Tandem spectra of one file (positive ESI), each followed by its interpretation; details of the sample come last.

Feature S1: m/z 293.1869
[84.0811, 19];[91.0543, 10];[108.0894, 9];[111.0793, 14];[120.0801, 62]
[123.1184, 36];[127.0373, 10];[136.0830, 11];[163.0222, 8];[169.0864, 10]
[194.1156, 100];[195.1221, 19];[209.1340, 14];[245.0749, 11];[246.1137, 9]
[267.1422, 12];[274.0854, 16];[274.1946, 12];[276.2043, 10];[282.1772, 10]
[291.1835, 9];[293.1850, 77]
Small ions: 120.0801 C8H10N+, 91.0543 C7H7+, 84.0811 C5H10N+. Commonly read as 120.0801 (phenylalanine immonium), 84.0811 (lysine or pipecolate immonium), though other structures fit. No formula scored well. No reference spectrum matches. tR 3.3 min.

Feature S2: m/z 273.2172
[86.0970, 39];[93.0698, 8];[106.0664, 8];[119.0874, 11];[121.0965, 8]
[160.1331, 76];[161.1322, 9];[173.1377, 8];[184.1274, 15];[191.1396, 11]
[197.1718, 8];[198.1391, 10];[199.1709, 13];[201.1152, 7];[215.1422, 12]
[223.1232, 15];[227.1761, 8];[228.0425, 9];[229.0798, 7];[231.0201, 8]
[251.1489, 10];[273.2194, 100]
Neutral losses: C2H6O to 227.1761. Small ions: 160.1331 C8H18NO2+, 93.0698 C7H9+. No formula scored well. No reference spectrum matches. tR 3.6 min.

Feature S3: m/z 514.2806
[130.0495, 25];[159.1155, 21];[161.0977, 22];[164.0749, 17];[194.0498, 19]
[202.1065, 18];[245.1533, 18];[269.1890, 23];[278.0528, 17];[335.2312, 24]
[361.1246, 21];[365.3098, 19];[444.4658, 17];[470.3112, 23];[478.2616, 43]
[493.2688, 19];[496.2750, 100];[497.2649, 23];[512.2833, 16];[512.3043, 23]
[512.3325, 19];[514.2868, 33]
Small ions: 130.0495 C5H8NO3+. No formula scored well. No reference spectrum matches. tR 4.1 min.

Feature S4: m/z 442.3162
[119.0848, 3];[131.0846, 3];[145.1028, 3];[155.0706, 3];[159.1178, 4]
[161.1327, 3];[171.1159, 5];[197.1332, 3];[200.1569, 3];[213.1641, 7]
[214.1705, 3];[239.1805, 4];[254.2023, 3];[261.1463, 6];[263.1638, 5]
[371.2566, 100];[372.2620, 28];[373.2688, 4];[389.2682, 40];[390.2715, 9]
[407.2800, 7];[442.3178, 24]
Tentatively alpha-Phocaecholic acid, CC(CC(O)C(=O)O)C1CCC2C3C(O)CC4CC(O)CCC4(C)C3CC(O)C12C or a related isomer (C24H40O6, [M+NH4]+). Estimated probability 0.50. tR 4.6 min.
Fragment ions: 442.3178 = precursor; 407.2800 = C24H39O5+; 389.2682 = C24H37O4+; 371.2566 = C24H35O3+; 213.1641 = C16H21+; 171.1159 = C13H15+
Structure candidates for C24H40O6 [M+NH4]+, most likely first: alpha-Phocaecholic acid, CC(CC(O)C(=O)O)C1CCC2C3C(O)CC4CC(O)CCC4(C)C3CC(O)C12C (0.28); CC(CC(O)C(=O)O)C1CC(O)C2C3C(O)CC4CC(O)CCC4(C)C3CCC12C (0.11); 1b,3a,7b-Trihydroxy-5b-cholanoic acid, CC12CCC3C(C(O)CC4CC(O)CC(O)C43C)C1CCC2C(O)CCCC(=O)O (0.08); CC(CCC(=O)O)C1CCC2C3C(O)CC4CC(O)CCC4(CO)C3CC(O)C12C (0.04); CC(CCC(=O)O)C1(O)CCC2C3C(O)CC4CC(O)CCC4(C)C3CC(O)C21C (0.03); other (0.46)

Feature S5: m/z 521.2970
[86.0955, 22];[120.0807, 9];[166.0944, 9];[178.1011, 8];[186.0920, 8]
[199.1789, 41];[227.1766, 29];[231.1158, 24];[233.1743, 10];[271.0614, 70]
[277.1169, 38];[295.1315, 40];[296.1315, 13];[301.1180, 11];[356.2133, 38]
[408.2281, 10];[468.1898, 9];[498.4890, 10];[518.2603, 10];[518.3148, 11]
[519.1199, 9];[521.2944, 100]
Ion formula probably C26H41N4O7+. tR 3.4 min.

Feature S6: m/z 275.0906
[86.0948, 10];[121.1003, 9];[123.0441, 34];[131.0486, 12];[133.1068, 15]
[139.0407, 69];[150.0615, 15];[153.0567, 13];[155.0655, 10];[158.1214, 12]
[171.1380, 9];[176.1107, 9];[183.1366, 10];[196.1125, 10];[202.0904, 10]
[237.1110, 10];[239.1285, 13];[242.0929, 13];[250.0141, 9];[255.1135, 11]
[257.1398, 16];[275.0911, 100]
Small ions: 131.0486 C9H7O+, 123.0441 C7H7O2+. No formula scored well. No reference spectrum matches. tR 3.0 min.

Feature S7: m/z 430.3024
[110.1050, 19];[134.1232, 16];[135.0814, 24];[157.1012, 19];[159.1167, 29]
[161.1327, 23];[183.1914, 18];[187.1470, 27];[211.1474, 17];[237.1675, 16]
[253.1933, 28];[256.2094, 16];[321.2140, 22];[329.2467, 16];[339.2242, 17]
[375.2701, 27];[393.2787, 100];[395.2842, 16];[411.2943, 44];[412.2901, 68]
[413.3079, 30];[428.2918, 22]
Small ions: 161.1327 C12H17+, 159.1167 C12H15+, 157.1012 C12H13+. No formula scored well. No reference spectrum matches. tR 4.6 min.

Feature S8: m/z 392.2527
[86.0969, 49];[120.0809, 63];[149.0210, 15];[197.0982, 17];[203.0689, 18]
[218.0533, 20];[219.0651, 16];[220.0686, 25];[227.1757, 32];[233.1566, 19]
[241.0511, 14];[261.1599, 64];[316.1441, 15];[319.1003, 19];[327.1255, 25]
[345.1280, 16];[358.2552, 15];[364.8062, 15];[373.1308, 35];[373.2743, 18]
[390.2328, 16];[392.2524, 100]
Small ions: 120.0809 C8H10N+. Commonly read as 120.0809 (phenylalanine immonium), though other structures fit. No formula scored well. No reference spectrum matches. tR 3.5 min.

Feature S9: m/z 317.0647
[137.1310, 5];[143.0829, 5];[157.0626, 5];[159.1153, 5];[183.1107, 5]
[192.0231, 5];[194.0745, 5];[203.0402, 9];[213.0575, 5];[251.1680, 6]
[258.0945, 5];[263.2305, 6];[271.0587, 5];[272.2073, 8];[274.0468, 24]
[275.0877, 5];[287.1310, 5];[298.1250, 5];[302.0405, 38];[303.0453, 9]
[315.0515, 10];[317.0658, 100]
Ion formula probably C16H13O7+. tR 4.0 min.

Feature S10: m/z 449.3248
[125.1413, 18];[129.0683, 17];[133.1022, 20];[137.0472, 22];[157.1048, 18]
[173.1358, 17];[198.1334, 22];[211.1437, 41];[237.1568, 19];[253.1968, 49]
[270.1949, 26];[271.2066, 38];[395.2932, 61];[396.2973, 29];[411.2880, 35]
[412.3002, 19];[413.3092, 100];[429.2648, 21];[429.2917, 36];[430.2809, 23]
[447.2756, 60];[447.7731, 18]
Ion formula probably C27H45O5+. A better scan would help confirm this. Much of the strong signal is not assigned to this ion. tR 4.5 min.

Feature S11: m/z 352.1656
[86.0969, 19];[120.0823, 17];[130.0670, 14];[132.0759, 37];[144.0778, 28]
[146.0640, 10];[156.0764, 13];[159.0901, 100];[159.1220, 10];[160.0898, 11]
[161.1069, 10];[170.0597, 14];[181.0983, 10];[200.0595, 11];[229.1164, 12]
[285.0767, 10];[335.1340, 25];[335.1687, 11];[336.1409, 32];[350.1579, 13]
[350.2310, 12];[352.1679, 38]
Ion formula C20H22N3O3+; adduct and structure open. tR 3.1 min.

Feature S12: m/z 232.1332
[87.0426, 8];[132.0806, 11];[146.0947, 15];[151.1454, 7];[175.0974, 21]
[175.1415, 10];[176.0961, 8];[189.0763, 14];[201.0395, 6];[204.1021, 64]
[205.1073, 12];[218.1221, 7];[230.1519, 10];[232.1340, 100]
C14H18NO2+; most likely C14H17NO2 as [M+H]+. No structure assigned. tR 4.8 min.

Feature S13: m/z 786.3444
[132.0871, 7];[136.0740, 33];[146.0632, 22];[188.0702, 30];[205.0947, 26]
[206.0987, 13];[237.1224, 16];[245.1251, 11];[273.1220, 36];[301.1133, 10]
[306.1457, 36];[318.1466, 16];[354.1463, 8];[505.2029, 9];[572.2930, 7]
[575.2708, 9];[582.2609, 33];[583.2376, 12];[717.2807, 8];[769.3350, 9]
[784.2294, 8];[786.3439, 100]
No formula scored well. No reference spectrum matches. tR 3.1 min.

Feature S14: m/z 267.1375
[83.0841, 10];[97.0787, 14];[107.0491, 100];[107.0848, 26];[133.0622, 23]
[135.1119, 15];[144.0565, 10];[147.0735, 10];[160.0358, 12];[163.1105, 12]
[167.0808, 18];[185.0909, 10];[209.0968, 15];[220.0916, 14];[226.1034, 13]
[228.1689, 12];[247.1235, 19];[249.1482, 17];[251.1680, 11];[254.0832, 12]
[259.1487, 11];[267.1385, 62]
Ion formula probably C18H19O2+. tR 3.8 min.

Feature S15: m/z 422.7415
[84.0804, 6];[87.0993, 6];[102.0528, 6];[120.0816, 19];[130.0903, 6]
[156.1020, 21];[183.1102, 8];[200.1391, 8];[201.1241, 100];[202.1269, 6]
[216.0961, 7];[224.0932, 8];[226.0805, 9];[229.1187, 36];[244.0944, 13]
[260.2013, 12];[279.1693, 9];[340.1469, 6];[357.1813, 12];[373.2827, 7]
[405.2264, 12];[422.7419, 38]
Small ions: 156.1020 C8H14NO2+, 84.0804 C5H10N+. No formula scored well. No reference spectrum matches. tR 2.9 min.

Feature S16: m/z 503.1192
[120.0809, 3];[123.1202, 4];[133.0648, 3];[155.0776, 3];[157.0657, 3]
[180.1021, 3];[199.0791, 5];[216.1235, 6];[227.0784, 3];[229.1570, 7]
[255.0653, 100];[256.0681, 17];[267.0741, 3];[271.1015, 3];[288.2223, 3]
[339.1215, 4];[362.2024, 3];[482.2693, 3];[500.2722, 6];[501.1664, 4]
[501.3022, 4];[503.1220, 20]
C24H23O12+; most likely C24H22O12 as [M+H]+. No structure assigned. Estimated probability 0.80. tR 3.1 min.
Fragment ions: 503.1220 = precursor; 255.0653 = C15H11O4+
Structure candidates for C24H22O12 [M+H]+, most likely first: O=C(O)CC(=O)OCC1OC(Oc2cc(O)c3c(=O)c(-c4ccccc4)coc3c2)C(O)C(O)C1O (0.30); O=C(O)CC(=O)OC1C(Oc2ccc3c(=O)c(-c4ccc(O)cc4)coc3c2)OC(CO)C(O)C1O (0.21); O=C(O)CC(=O)Oc1ccc(-c2coc3cc(OC4OC(CO)C(O)C(O)C4O)ccc3c2=O)cc1 (0.05); O=C(CC(=O)OC1OC(CO)C(O)C(O)C1O)Oc1ccc2c(=O)c(-c3ccc(O)cc3)coc2c1 (0.04); Malonyldaidzin, O=C(O)CC(=O)OCC1OC(Oc2ccc3c(=O)c(-c4ccc(O)cc4)coc3c2)C(O)C(O)C1O (0.04); other (0.36)

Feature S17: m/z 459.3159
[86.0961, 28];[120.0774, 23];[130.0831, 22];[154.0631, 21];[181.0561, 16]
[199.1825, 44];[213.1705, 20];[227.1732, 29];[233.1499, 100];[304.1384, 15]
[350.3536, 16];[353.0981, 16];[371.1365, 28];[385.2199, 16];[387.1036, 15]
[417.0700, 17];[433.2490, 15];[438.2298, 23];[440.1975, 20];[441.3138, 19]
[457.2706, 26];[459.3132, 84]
Small ions: 86.0961 C5H12N+. Commonly read as 86.0961 (leucine or isoleucine immonium), though other structures fit. No formula scored well. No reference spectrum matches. tR 3.2 min.

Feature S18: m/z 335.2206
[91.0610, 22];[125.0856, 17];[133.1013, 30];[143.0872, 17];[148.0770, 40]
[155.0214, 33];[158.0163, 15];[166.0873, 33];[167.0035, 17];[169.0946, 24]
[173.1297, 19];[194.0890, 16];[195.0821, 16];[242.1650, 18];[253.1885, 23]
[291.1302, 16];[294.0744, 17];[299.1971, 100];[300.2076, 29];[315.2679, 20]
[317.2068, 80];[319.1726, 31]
Ion formula probably C20H31O4+. A better scan would help confirm this. Much of the strong signal is not assigned to this ion. tR 3.7 min.

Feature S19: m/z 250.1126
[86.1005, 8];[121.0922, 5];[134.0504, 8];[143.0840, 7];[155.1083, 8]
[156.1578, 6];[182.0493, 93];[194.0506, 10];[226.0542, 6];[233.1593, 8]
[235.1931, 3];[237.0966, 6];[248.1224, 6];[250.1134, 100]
Neutral losses: C4H8 to 194.0506, C5H8 to 182.0493. No formula scored well. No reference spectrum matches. tR 4.5 min.

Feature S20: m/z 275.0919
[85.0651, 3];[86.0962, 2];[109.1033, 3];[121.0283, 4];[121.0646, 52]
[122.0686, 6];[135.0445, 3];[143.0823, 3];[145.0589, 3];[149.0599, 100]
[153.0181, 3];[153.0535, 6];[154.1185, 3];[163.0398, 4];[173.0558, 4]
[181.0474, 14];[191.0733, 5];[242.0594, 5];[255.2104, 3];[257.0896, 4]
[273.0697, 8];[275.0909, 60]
C15H15O5+; most likely C15H14O5 as [M+H]+. No structure assigned. A better scan would help confirm this. Estimated probability 0.72. tR 4.3 min.
Fragment ions: 275.0909 = precursor; 149.0599 = C9H9O2+; 121.0646 = C8H9O+; 121.0283 = C7H5O2+

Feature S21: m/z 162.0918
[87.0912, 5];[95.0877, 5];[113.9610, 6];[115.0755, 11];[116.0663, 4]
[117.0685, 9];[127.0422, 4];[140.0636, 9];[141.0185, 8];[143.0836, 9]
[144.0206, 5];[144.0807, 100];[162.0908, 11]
Ion formula C10H12NO+; adduct and structure open. A better scan would help confirm this. Estimated probability 0.98. tR 3.2 min.
Fragment ions: 162.0908 = precursor; 144.0807 = C10H10N+
Structure candidates for C10H11NO [M+H]+, most likely first: Indole-3-ethanol, OCCc1c[nH]c2ccccc12 (0.30); Dereplicator Identification - Pediculine, CC1C=C(CO)c2ccncc21 (0.08); other (0.62)

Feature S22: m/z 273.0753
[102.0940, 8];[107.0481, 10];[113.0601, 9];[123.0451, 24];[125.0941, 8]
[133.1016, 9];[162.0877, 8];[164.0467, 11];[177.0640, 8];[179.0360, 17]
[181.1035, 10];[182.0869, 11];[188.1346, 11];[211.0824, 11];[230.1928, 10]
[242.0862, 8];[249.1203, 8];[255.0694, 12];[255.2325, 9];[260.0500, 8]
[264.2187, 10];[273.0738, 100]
Small ions: 133.1016 C10H13+. No formula scored well. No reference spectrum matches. tR 3.2 min.

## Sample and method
Organism: Mus musculus
Acquired on: maXis
Study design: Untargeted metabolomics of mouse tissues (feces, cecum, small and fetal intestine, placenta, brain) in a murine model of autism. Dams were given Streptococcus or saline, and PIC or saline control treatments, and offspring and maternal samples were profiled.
Data set: CalTech murine model autism study
MassIVE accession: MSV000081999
